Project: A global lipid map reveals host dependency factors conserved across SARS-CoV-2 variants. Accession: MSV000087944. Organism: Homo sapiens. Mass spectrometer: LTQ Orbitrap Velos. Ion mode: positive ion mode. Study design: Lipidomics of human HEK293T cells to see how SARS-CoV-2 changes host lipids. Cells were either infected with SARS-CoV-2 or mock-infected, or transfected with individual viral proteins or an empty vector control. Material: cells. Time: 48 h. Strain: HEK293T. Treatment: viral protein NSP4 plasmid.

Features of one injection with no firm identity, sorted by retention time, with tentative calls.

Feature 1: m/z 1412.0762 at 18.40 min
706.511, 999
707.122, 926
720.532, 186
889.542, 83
Ion formula probably C76H153N2O16P2+. This ion alone may not settle the call. Much of the strong signal is not assigned to this ion.

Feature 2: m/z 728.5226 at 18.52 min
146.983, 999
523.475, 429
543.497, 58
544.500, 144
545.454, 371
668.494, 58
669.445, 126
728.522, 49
Likely formula C38H76NO8P ([M+Na]+, ion C38H76NNaO8P+). Estimated probability 0.90.
Assigned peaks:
m/z 146.983 C2H5NaO4P+
m/z 523.475 C33H63O4+
m/z 728.522 precursor

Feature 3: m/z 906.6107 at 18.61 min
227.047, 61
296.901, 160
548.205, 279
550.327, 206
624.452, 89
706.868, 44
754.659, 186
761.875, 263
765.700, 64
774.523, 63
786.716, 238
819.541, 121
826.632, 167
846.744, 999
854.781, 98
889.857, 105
Ion formula probably C47H89NO13P+. This ion alone may not settle the call. Much of the strong signal is not assigned to this ion.
